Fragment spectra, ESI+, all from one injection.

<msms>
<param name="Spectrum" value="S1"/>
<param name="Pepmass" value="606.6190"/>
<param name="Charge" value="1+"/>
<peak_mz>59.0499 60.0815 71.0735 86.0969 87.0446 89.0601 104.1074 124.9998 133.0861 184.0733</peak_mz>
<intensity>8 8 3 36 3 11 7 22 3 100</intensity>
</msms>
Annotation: Small ions: 104.1074 C5H14NO+, 89.0601 C4H9O2+, 86.0969 C5H12N+, 60.0815 C3H10N+, 59.0499 C3H7O+. Observed at 437 s.

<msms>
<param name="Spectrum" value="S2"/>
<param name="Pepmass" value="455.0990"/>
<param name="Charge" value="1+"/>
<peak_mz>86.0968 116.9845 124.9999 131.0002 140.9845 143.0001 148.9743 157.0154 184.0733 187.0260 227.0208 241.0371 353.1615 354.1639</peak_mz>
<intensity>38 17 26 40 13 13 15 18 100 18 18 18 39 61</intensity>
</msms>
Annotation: Small ions: 86.0968 C5H12N+. Observed at 439 s.

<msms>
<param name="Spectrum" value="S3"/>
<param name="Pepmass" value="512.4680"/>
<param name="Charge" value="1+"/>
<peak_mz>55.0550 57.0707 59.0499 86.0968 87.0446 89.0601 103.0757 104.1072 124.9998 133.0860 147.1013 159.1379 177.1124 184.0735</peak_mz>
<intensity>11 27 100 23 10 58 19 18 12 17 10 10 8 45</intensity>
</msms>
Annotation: Small ions: 104.1072 C5H14NO+, 89.0601 C4H9O2+, 87.0446 C4H7O2+, 86.0968 C5H12N+, 59.0499 C3H7O+, 57.0707 C4H9+, 55.0550 C4H7+. Often a marker: 104.1072 (choline), 89.0601 (polyethylene glycol unit); isomers are possible. Observed at 438 s.

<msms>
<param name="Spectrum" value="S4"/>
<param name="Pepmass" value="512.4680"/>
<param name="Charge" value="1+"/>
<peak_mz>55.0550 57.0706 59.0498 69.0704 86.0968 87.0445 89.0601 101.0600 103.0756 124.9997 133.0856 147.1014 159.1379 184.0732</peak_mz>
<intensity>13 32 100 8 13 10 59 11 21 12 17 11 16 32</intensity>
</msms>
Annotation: Small ions: 89.0601 C4H9O2+, 87.0445 C4H7O2+, 86.0968 C5H12N+, 69.0704 C5H9+, 59.0498 C3H7O+, 57.0706 C4H9+, 55.0550 C4H7+. Often a marker: 89.0601 (polyethylene glycol unit); isomers are possible. Observed at 436 s.

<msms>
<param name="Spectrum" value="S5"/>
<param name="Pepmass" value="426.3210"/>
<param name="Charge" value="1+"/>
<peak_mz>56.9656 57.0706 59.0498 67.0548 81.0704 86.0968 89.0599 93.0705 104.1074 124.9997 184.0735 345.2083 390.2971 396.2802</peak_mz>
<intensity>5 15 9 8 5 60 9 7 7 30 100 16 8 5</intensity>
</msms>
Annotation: Small ions: 104.1074 C5H14NO+, 93.0705 C7H9+, 89.0599 C4H9O2+, 86.0968 C5H12N+, 81.0704 C6H9+, 67.0548 C5H7+, 59.0498 C3H7O+, 57.0706 C4H9+. Observed at 435 s.

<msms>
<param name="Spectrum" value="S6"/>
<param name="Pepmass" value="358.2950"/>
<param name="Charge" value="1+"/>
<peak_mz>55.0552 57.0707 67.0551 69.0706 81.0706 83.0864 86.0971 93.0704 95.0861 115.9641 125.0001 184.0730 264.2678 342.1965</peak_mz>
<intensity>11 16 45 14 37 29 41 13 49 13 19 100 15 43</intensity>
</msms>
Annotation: Small ions: 95.0861 C7H11+, 93.0704 C7H9+, 86.0971 C5H12N+, 83.0864 C6H11+, 81.0706 C6H9+, 69.0706 C5H9+, 67.0551 C5H7+, 57.0707 C4H9+, 55.0552 C4H7+. Observed at 436 s.

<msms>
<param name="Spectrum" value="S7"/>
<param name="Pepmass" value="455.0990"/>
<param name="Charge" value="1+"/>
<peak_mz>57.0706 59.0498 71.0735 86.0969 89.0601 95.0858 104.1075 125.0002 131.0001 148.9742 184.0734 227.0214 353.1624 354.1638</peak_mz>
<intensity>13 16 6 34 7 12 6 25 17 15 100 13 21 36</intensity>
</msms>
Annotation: Small ions: 104.1075 C5H14NO+, 95.0858 C7H11+, 89.0601 C4H9O2+, 86.0969 C5H12N+, 59.0498 C3H7O+, 57.0706 C4H9+. Observed at 440 s.

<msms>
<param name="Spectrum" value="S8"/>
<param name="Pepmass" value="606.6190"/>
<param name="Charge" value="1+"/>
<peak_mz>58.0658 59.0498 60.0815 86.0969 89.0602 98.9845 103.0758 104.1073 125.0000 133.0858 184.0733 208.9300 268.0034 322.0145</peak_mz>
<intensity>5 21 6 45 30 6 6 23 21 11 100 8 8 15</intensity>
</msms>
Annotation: Small ions: 104.1073 C5H14NO+, 89.0602 C4H9O2+, 86.0969 C5H12N+, 60.0815 C3H10N+, 59.0498 C3H7O+, 58.0658 C3H8N+. Often a marker: 104.1073 (choline), 89.0602 (polyethylene glycol unit); isomers are possible. Observed at 435 s.

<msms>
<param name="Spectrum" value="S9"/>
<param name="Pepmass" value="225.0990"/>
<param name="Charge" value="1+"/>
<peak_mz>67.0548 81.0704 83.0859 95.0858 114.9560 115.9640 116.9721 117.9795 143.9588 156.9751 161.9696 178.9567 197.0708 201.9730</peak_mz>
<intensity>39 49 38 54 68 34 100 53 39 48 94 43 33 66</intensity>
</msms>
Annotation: Reads as inorganic or metal-containing ion. This scan alone may not settle the call. Observed at 436 s.

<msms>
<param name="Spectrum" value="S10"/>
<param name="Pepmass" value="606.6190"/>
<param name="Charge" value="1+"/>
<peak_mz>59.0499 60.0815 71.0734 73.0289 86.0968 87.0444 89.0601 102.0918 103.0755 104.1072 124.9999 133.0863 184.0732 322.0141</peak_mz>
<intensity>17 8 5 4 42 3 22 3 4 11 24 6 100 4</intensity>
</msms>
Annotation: Small ions: 104.1072 C5H14NO+, 89.0601 C4H9O2+, 86.0968 C5H12N+, 60.0815 C3H10N+, 59.0499 C3H7O+. Often a marker: 89.0601 (polyethylene glycol unit); isomers are possible. Observed at 436 s.

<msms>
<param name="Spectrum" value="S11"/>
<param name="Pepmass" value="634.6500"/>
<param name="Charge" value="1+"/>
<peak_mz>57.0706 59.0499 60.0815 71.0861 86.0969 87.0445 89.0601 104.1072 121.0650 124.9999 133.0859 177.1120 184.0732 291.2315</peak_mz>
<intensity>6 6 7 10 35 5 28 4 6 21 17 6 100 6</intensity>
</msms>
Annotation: Small ions: 89.0601 C4H9O2+, 87.0445 C4H7O2+, 86.0969 C5H12N+, 71.0861 C5H11+, 60.0815 C3H10N+, 59.0499 C3H7O+, 57.0706 C4H9+. Often a marker: 89.0601 (polyethylene glycol unit); isomers are possible. Observed at 439 s.

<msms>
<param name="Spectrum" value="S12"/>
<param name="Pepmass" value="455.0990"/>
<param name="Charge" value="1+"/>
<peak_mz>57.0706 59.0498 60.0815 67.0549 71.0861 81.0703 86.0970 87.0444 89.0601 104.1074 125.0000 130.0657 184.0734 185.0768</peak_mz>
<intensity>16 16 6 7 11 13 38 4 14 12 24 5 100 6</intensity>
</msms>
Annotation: Small ions: 104.1074 C5H14NO+, 89.0601 C4H9O2+, 86.0970 C5H12N+, 81.0703 C6H9+, 71.0861 C5H11+, 67.0549 C5H7+, 60.0815 C3H10N+, 59.0498 C3H7O+, 57.0706 C4H9+. Observed at 436 s.

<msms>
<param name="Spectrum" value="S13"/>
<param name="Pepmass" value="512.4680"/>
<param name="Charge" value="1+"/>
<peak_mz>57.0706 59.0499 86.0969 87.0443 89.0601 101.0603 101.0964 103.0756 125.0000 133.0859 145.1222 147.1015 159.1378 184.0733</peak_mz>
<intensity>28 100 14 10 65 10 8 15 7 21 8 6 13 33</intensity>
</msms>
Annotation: Small ions: 89.0601 C4H9O2+, 87.0443 C4H7O2+, 86.0969 C5H12N+, 59.0499 C3H7O+, 57.0706 C4H9+. Often a marker: 89.0601 (polyethylene glycol unit); isomers are possible. Observed at 437 s.

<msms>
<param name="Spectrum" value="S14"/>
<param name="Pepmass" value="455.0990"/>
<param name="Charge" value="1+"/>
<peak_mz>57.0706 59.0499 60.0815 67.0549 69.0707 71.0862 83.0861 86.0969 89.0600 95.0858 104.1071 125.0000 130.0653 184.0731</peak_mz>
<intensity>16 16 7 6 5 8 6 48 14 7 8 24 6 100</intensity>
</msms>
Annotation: Small ions: 130.0653 C9H8N+, 104.1071 C5H14NO+, 95.0858 C7H11+, 89.0600 C4H9O2+, 86.0969 C5H12N+, 83.0861 C6H11+, 71.0862 C5H11+, 69.0707 C5H9+, 67.0549 C5H7+, 60.0815 C3H10N+, 59.0499 C3H7O+, 57.0706 C4H9+. Tentative formulas, best first: C17H20N4O9P+ 0.09. Observed at 435 s.

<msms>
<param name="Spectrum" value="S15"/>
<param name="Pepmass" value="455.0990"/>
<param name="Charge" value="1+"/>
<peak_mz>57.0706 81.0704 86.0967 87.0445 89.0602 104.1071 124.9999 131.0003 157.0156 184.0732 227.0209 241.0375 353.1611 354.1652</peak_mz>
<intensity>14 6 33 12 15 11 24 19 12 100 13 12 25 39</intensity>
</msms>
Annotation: Small ions: 104.1071 C5H14NO+, 89.0602 C4H9O2+, 87.0445 C4H7O2+, 86.0967 C5H12N+, 81.0704 C6H9+, 57.0706 C4H9+. Observed at 438 s.

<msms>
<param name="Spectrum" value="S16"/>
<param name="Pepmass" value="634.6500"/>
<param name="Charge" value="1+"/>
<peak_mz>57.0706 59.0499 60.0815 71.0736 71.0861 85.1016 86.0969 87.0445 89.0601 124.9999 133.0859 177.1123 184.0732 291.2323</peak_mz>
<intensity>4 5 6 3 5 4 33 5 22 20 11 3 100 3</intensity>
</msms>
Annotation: Small ions: 89.0601 C4H9O2+, 86.0969 C5H12N+, 71.0861 C5H11+, 60.0815 C3H10N+. Often a marker: 89.0601 (polyethylene glycol unit); isomers are possible. Observed at 437 s.

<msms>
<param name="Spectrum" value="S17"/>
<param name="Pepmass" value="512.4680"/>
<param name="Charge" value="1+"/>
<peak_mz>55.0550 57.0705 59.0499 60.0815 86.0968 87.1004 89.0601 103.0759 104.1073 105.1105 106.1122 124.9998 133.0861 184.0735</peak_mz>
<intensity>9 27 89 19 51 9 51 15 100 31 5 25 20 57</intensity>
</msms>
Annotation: Small ions: 104.1073 C5H14NO+, 89.0601 C4H9O2+, 86.0968 C5H12N+, 60.0815 C3H10N+, 59.0499 C3H7O+, 57.0705 C4H9+, 55.0550 C4H7+. Often a marker: 104.1073 (choline), 89.0601 (polyethylene glycol unit); isomers are possible. Observed at 440 s.

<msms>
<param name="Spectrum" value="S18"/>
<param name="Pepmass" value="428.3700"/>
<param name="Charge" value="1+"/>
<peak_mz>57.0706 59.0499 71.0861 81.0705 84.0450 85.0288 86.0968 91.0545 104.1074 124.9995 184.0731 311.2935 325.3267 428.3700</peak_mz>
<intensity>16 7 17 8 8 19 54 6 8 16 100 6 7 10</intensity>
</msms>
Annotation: Small ions: 104.1074 C5H14NO+, 91.0545 C7H7+, 86.0968 C5H12N+, 85.0288 C4H5O2+, 84.0450 C4H6NO+, 81.0705 C6H9+, 71.0861 C5H11+, 59.0499 C3H7O+, 57.0706 C4H9+. Observed at 437 s.

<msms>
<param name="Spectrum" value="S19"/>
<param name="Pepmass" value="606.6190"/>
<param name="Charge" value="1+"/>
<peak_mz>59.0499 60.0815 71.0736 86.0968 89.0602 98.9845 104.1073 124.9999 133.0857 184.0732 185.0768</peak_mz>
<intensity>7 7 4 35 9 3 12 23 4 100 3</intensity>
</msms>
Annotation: Small ions: 104.1073 C5H14NO+, 89.0602 C4H9O2+, 86.0968 C5H12N+, 60.0815 C3H10N+, 59.0499 C3H7O+. Observed at 440 s.

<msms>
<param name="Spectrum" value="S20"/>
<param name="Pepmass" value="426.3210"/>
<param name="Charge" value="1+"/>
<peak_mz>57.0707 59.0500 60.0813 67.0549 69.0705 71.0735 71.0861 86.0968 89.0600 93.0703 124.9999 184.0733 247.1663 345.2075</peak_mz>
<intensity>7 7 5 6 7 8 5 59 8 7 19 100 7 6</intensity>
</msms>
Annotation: Small ions: 93.0703 C7H9+, 89.0600 C4H9O2+, 86.0968 C5H12N+, 71.0861 C5H11+, 69.0705 C5H9+, 67.0549 C5H7+, 60.0813 C3H10N+, 59.0500 C3H7O+, 57.0707 C4H9+. Observed at 441 s.

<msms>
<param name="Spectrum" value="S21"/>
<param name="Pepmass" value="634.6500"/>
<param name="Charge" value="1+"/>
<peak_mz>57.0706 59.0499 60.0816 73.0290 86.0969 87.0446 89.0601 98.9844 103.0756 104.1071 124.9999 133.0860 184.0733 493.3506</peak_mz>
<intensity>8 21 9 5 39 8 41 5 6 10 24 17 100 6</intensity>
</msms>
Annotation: Small ions: 104.1071 C5H14NO+, 89.0601 C4H9O2+, 87.0446 C4H7O2+, 86.0969 C5H12N+, 60.0816 C3H10N+, 59.0499 C3H7O+, 57.0706 C4H9+. Often a marker: 89.0601 (polyethylene glycol unit); isomers are possible. Observed at 435 s.

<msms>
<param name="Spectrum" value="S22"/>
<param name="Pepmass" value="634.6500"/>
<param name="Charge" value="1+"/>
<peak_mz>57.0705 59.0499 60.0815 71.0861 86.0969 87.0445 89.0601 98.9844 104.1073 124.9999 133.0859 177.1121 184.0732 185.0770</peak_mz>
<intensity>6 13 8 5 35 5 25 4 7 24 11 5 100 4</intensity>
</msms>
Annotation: Small ions: 104.1073 C5H14NO+, 89.0601 C4H9O2+, 87.0445 C4H7O2+, 86.0969 C5H12N+, 71.0861 C5H11+, 60.0815 C3H10N+, 59.0499 C3H7O+, 57.0705 C4H9+. Often a marker: 89.0601 (polyethylene glycol unit); isomers are possible. Observed at 436 s.

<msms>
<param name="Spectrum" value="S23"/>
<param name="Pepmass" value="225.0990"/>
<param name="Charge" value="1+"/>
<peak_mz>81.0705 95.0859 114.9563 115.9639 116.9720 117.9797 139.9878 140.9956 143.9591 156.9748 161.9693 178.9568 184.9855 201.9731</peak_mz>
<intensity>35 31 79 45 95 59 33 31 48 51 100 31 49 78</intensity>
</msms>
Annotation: Reads as inorganic or metal-containing ion. This scan alone may not settle the call. Observed at 435 s.

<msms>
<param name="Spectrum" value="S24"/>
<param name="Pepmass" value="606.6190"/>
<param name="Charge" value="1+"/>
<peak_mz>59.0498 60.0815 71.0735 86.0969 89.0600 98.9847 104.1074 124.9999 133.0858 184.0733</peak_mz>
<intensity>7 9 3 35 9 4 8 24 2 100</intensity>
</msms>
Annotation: Small ions: 104.1074 C5H14NO+, 89.0600 C4H9O2+, 86.0969 C5H12N+, 60.0815 C3H10N+, 59.0498 C3H7O+. Observed at 439 s.

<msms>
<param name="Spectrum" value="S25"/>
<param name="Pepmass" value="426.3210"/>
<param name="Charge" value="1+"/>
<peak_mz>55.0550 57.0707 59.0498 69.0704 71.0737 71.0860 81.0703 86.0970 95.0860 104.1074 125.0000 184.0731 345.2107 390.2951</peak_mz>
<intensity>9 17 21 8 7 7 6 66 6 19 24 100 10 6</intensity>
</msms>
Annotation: Small ions: 104.1074 C5H14NO+, 95.0860 C7H11+, 86.0970 C5H12N+, 81.0703 C6H9+, 71.0860 C5H11+, 69.0704 C5H9+, 59.0498 C3H7O+, 57.0707 C4H9+, 55.0550 C4H7+. Often a marker: 104.1074 (choline); isomers are possible. Observed at 437 s.

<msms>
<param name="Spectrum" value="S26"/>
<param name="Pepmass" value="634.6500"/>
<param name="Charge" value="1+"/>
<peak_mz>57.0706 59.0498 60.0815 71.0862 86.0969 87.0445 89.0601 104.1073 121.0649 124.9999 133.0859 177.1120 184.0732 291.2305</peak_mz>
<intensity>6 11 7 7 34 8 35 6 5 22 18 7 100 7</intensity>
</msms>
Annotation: Small ions: 104.1073 C5H14NO+, 89.0601 C4H9O2+, 87.0445 C4H7O2+, 86.0969 C5H12N+, 71.0862 C5H11+, 60.0815 C3H10N+, 59.0498 C3H7O+, 57.0706 C4H9+. Often a marker: 89.0601 (polyethylene glycol unit); isomers are possible. Observed at 440 s.

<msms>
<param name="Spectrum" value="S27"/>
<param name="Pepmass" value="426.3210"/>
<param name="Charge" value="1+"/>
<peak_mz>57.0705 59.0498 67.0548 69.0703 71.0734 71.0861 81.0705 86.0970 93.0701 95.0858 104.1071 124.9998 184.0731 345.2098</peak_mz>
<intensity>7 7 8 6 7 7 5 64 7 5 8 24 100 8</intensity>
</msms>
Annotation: Small ions: 104.1071 C5H14NO+, 95.0858 C7H11+, 93.0701 C7H9+, 86.0970 C5H12N+, 81.0705 C6H9+, 71.0861 C5H11+, 69.0703 C5H9+, 67.0548 C5H7+, 59.0498 C3H7O+, 57.0705 C4H9+. Observed at 439 s.

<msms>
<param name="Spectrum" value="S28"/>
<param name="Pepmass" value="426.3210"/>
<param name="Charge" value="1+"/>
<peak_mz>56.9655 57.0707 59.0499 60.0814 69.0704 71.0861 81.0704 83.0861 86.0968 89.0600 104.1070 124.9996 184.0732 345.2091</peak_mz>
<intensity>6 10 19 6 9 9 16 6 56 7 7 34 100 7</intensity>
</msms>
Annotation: Small ions: 104.1070 C5H14NO+, 89.0600 C4H9O2+, 86.0968 C5H12N+, 83.0861 C6H11+, 81.0704 C6H9+, 71.0861 C5H11+, 69.0704 C5H9+, 60.0814 C3H10N+, 59.0499 C3H7O+, 57.0707 C4H9+. Observed at 438 s.

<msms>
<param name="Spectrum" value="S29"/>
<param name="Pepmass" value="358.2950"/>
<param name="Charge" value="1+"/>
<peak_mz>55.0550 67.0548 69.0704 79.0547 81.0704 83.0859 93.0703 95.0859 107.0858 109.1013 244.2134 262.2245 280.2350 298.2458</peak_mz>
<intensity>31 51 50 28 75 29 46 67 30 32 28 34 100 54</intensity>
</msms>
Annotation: Best ion formula, uncertain: C20H40NO4+. This scan alone may not settle the call. Observed at 439 s.
Fragment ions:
  55.0550 C4H7+
  67.0548 C5H7+
  69.0704 C5H9+
  79.0547 C6H7+
  81.0704 C6H9+
  83.0859 C6H11+
  93.0703 C7H9+
  95.0859 C7H11+
  107.0858 C8H11+
  109.1013 C8H13+

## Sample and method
Sample origin: Papio
Acquired on: Q Exactive
Preparation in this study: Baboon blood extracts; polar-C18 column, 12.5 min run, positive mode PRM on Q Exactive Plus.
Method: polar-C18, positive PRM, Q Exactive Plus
Material: blood
Study: Massive UTEP BB Pos PRM 04192019
